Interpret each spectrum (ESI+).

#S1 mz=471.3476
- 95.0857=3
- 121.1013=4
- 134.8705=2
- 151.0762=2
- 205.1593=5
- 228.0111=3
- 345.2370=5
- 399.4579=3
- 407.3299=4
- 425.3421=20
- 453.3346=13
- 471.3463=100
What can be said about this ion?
Likely enoxolone, CC1(C(=O)O)CCC2(C)CCC3(C)C(=CC(=O)C4C5(C)CCC(O)C(C)(C)C5CCC43C)C2C1 (C30H46O4, [M+H]+). Class: Prenol lipids. Elutes at 335 s.
Peak formulas, by exact mass: 471.3463 C30H47O4+ (precursor); 425.3421 C29H45O2+ loss of CH2O2; 407.3299 C29H43O+ loss of CH2O2 + H2O; 205.1593 C14H21O+; 151.0762 C9H11O2+; 121.1013 C9H13+; 95.0857 C7H11+
Candidates for C30H46O4 [M+H]+, with the chance of each: enoxolone, CC1(C(=O)O)CCC2(C)CCC3(C)C(=CC(=O)C4C5(C)CCC(O)C(C)(C)C5CCC43C)C2C1 0.71; CC1=C2C3=CCC4C5(C)CCC(O)C(C)(C)C5C(O)CC4(C)C3(C)CCC2(C(=O)O)CCC1C 0.04; Lantanolic acid, CC1(C)CCC2(C(=O)O)CCC3(C)C(=CCC4C56CCC(O)(OC5)C(C)(C)C6CCC43C)C2C1 0.03; none of these 0.22

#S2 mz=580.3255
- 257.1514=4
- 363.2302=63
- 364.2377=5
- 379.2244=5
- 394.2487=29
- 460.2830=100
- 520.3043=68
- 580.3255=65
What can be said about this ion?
Ranked ion formulas (unconfirmed): C32H47NNaO7+ 0.20. Precursor loses C2H4O2 to 520.3043. Elutes at 338 s.

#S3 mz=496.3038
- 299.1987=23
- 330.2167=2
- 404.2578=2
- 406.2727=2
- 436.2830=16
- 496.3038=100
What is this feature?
Best ion formula, uncertain: C25H47KNO6+. Another ion of the same compound would help confirm this. Elutes at 341 s.
Peak formulas, by exact mass: 496.3038 C25H47KNO6+ (precursor); 436.2830 C23H43KNO4+ loss of C2H4O2; 406.2727 C22H41KNO3+ loss of C3H6O3; 404.2578 C22H39KNO3+ loss of C3H8O3; 299.1987 C15H32KO3+

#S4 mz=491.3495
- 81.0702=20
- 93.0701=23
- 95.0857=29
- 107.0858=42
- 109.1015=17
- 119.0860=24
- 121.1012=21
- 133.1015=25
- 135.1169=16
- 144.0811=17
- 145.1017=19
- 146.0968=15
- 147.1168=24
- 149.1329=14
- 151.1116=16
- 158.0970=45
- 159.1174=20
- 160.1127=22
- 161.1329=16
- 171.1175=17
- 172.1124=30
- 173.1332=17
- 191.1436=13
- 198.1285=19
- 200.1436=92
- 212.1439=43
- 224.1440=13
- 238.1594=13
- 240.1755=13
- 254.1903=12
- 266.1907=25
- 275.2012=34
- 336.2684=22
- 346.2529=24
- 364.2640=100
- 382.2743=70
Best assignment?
Ranked ion formulas (unconfirmed): C28H47N2O5+ 0.49. Low-mass fragments fit 173.1332 C13H17+, 172.1124 C12H14N+, 171.1175 C13H15+, 161.1329 C12H17+, 160.1127 C11H14N+, 159.1174 C12H15+, 158.0970 C11H12N+, 149.1329 C11H17+, 147.1168 C11H15+, 146.0968 C10H12N+, 145.1017 C11H13+, 144.0811 C10H10N+, 135.1169 C10H15+, 133.1015 C10H13+, 121.1012 C9H13+, 119.0860 C9H11+, 109.1015 C8H13+, 107.0858 C8H11+, 95.0857 C7H11+, 93.0701 C7H9+, 81.0702 C6H9+. Elutes at 342 s.

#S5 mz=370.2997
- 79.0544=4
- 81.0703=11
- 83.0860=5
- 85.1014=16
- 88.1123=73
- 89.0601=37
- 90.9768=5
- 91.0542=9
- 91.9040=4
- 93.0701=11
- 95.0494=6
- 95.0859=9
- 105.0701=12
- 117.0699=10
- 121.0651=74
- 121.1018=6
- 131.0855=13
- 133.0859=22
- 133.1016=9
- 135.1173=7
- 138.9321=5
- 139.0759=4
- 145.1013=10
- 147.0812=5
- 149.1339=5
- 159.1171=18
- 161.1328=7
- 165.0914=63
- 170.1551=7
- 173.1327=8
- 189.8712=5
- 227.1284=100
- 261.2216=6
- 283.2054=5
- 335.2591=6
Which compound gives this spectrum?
Low-mass fragments fit 161.1328 C12H17+, 159.1171 C12H15+, 145.1013 C11H13+, 135.1173 C10H15+, 133.1016 C10H13+, 133.0859 C6H13O3+, 131.0855 C10H11+, 121.1018 C9H13+, 121.0651 C8H9O+, 117.0699 C9H9+, 105.0701 C8H9+, 95.0859 C7H11+, 95.0494 C6H7O+, 93.0701 C7H9+, 91.0542 C7H7+, 89.0601 C4H9O2+, 88.1123 C5H14N+, 85.1014 C6H13+, 83.0860 C6H11+, 81.0703 C6H9+. Elutes at 343 s.

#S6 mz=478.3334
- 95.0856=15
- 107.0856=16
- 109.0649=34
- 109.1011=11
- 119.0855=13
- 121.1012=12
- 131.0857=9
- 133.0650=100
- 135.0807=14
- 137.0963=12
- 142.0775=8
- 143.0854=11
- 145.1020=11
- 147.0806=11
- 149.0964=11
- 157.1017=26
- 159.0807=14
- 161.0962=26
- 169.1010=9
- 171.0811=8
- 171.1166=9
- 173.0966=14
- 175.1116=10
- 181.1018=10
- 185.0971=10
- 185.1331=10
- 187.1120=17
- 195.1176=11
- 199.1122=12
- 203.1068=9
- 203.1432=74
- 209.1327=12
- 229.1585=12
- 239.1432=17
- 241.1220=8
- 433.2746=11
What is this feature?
Ranked ion formulas (unconfirmed): C31H44NO3+ 0.61. Assuming C31H44NO3+: main product ions: 433.2746 C29H37O3+, 241.1220 C16H17O2+, 239.1432 C17H19O+, 229.1585 C16H21O+, 209.1327 C16H17+, 203.1432 C14H19O+, 203.1068 C13H15O2+, 199.1122 C14H15O+, 195.1176 C15H15+, 187.1120 C13H15O+, 185.1331 C14H17+, 185.0971 C13H13O+, 181.1018 C14H13+, 175.1116 C12H15O+, 173.0966 C12H13O+, 171.1166 C13H15+, 171.0811 C12H11O+, 169.1010 C13H13+, 161.0962 C11H13O+, 159.0807 C11H11O+, 157.1017 C12H13+, 149.0964 C10H13O+, 147.0806 C10H11O+, 145.1020 C11H13+, 143.0854 C11H11+, 137.0963 C9H13O+, 135.0807 C9H11O+, 133.0650 C9H9O+, 131.0857 C10H11+, 121.1012 C9H13+, 119.0855 C9H11+, 109.1011 C8H13+, 109.0649 C7H9O+, 107.0856 C8H11+, 95.0856 C7H11+. Precursor loses C2H7N to 433.2746. Elutes at 351 s.

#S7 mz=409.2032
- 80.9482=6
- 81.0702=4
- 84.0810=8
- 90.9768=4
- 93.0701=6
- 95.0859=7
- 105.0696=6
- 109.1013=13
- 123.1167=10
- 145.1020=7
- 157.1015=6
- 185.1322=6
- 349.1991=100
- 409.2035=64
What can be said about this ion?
Low-mass fragments fit 157.1015 C12H13+, 145.1020 C11H13+, 123.1167 C9H15+, 109.1013 C8H13+, 105.0696 C8H9+, 95.0859 C7H11+, 93.0701 C7H9+, 84.0810 C5H10N+. Elutes at 358 s.

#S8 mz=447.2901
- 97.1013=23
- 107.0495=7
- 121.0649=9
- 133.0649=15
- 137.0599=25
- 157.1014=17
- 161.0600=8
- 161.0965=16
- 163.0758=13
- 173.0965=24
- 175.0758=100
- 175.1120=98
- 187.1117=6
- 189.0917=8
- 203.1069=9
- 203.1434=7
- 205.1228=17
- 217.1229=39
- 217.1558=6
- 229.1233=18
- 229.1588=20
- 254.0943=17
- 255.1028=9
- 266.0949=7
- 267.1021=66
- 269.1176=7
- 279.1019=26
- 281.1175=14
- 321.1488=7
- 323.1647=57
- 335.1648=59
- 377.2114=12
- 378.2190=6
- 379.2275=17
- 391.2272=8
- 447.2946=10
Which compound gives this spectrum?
Ion C30H39O3+, likely [M+H]+ of C30H38O3; structure open. Elutes at 359 s.
Peak formulas, by exact mass: 447.2946 C30H39O3+ (precursor); 391.2272 C26H31O3+ loss of C4H8; 379.2275 C25H31O3+ loss of C5H8; 377.2114 C25H29O3+ loss of C5H10; 335.1648 C22H23O3+; 323.1647 C21H23O3+; 321.1488 C21H21O3+; 281.1175 C18H17O3+; 279.1019 C18H15O3+; 269.1176 C17H17O3+; 267.1021 C17H15O3+; 255.1028 C16H15O3+; 254.0943 C16H14O3+•; 229.1588 C16H21O+; 229.1233 C15H17O2+; 217.1229 C14H17O2+; 205.1228 C13H17O2+; 203.1434 C14H19O+; 203.1069 C13H15O2+; 189.0917 C12H13O2+; 187.1117 C13H15O+; 175.1120 C12H15O+; 175.0758 C11H11O2+; 173.0965 C12H13O+; 163.0758 C10H11O2+; 161.0965 C11H13O+; 161.0600 C10H9O2+; 157.1014 C12H13+; 137.0599 C8H9O2+; 133.0649 C9H9O+; 121.0649 C8H9O+; 107.0495 C7H7O+; 97.1013 C7H13+

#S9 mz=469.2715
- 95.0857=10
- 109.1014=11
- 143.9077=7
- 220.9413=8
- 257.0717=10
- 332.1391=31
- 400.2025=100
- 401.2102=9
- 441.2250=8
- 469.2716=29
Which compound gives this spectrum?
Ion C30H38NaO3+, likely [M+Na]+ of C30H38O3; structure open. Another ion of the same compound would help confirm this. Elutes at 359 s.
Peak formulas, by exact mass: 469.2716 C30H38NaO3+ (precursor); 401.2102 C25H30NaO3+ loss of C5H8; 400.2025 C25H29NaO3+•; 332.1391 C20H21NaO3+•; 109.1014 C8H13+; 95.0857 C7H11+

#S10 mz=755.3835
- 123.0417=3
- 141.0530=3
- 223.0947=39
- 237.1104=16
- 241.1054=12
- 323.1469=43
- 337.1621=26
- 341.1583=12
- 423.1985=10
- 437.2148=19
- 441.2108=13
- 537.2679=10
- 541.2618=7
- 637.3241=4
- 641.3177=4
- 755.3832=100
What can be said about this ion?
Ion C36H60NaO15+, likely [M+Na]+ of C36H60O15; structure open. Class: Carboxylic acids and derivatives. Elutes at 362 s.
Peak formulas, by exact mass: 755.3832 C36H60NaO15+ (precursor); 637.3241 C33H49O12+; 541.2618 C25H42NaO11+; 537.2679 C26H42NaO10+; 441.2108 C20H34NaO9+; 437.2148 C21H34NaO8+; 423.1985 C20H32NaO8+; 341.1583 C15H26NaO7+; 337.1621 C16H26NaO6+; 323.1469 C15H24NaO6+; 241.1054 C10H18NaO5+; 237.1104 C11H18NaO4+; 223.0947 C10H16NaO4+; 141.0530 C5H10NaO3+; 123.0417 C5H8NaO2+
Candidates for C36H60O15 [M+Na]+, with the chance of each: COC(=O)C(OC(=O)C(OC(=O)C(OC(=O)C(OC(=O)C(OC(=O)C(OC(=O)C(O)C(C)C)C(C)C)C(C)C)C(C)C)C(C)C)C(C)C)C(C)C (in silico) 0.14; none of these 0.86

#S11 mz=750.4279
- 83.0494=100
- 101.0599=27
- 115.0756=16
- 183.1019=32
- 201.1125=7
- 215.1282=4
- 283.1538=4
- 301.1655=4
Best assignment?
Ion C36H64NO15+, likely [M+NH4]+ of C36H60O15; structure open. Class: Carboxylic acids and derivatives. Another ion of the same compound would help confirm this. Elutes at 362 s.
Peak formulas, by exact mass: 201.1125 C10H17O4+; 183.1019 C10H15O3+; 115.0756 C6H11O2+; 101.0599 C5H9O2+; 83.0494 C5H7O+

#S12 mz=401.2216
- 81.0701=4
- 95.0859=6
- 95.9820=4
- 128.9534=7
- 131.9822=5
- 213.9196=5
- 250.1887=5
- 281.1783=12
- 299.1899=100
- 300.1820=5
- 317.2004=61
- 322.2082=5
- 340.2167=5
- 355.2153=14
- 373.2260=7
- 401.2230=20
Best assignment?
Precursor loses CH2O2 to 355.2153. Low-mass fragments fit 95.0859 C7H11+. Elutes at 362 s.

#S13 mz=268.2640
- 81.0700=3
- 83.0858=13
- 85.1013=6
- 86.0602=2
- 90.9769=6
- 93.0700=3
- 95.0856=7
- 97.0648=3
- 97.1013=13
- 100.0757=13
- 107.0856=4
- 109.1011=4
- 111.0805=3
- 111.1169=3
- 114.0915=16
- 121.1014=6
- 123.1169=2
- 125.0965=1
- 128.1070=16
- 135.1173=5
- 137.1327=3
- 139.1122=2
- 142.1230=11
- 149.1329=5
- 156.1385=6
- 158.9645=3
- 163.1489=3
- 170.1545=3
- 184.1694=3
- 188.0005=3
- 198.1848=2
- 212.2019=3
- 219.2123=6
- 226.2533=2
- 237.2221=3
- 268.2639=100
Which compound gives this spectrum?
Tentatively the lipid FA 16:1 amide of methylamine (C17H33NO, [M+H]+). Elutes at 366 s.
Peak formulas, by exact mass: 268.2639 C17H34NO+ (precursor); 237.2221 C16H29O+ loss of CH5N; 226.2533 C15H32N+ loss of C2H2O; 212.2019 C13H26NO+ loss of C4H8; 198.1848 C12H24NO+ loss of C5H10; 184.1694 C11H22NO+ loss of C6H12; 170.1545 C10H20NO+ loss of C7H14; 156.1385 C9H18NO+; 142.1230 C8H16NO+; 139.1122 C9H15O+; 137.1327 C10H17+; 135.1173 C10H15+; 128.1070 C7H14NO+; 125.0965 C8H13O+; 123.1169 C9H15+; 121.1014 C9H13+; 114.0915 C6H12NO+; 111.1169 C8H15+; 111.0805 C7H11O+; 109.1011 C8H13+; 107.0856 C8H11+; 100.0757 C5H10NO+; 97.1013 C7H13+; 97.0648 C6H9O+; 95.0856 C7H11+; 93.0700 C7H9+; 86.0602 C4H8NO+; 85.1013 C6H13+; 83.0858 C6H11+; 81.0700 C6H9+

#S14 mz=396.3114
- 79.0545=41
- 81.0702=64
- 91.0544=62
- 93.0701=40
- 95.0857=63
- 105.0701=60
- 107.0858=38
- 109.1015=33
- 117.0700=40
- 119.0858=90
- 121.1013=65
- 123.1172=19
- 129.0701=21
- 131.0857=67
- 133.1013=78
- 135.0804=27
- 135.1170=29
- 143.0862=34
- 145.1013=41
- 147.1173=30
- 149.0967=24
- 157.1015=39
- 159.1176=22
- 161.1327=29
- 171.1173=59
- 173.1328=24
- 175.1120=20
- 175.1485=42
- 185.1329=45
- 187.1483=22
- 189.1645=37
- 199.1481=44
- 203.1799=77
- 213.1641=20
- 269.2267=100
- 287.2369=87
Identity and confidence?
Likely the lipid MG 20:4 (C23H38O4, [M+NH4]+). Elutes at 371 s.
Peak formulas, by exact mass: 287.2369 C20H31O+; 269.2267 C20H29+; 213.1641 C16H21+; 203.1799 C15H23+; 199.1481 C15H19+; 189.1645 C14H21+; 187.1483 C14H19+; 185.1329 C14H17+; 175.1485 C13H19+; 175.1120 C12H15O+; 173.1328 C13H17+; 171.1173 C13H15+; 161.1327 C12H17+; 159.1176 C12H15+; 157.1015 C12H13+; 149.0967 C10H13O+; 147.1173 C11H15+; 145.1013 C11H13+; 143.0862 C11H11+; 135.1170 C10H15+; 135.0804 C9H11O+; 133.1013 C10H13+; 131.0857 C10H11+; 129.0701 C10H9+; 123.1172 C9H15+; 121.1013 C9H13+; 119.0858 C9H11+; 117.0700 C9H9+; 109.1015 C8H13+; 107.0858 C8H11+; 105.0701 C8H9+; 95.0857 C7H11+; 93.0701 C7H9+; 91.0544 C7H7+; 81.0702 C6H9+; 79.0545 C6H7+

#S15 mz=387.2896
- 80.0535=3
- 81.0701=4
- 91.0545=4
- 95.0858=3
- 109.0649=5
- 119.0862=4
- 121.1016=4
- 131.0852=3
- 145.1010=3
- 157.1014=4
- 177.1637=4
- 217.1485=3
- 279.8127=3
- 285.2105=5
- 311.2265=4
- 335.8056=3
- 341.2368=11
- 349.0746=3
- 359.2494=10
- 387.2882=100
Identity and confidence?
Best ion formula, uncertain: C25H39O3+. Elutes at 379 s.

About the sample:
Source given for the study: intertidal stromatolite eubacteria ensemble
Instrument: Q Exactive
Preparation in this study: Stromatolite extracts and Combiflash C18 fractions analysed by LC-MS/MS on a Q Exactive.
Run details: setting: intertidal pool
Project: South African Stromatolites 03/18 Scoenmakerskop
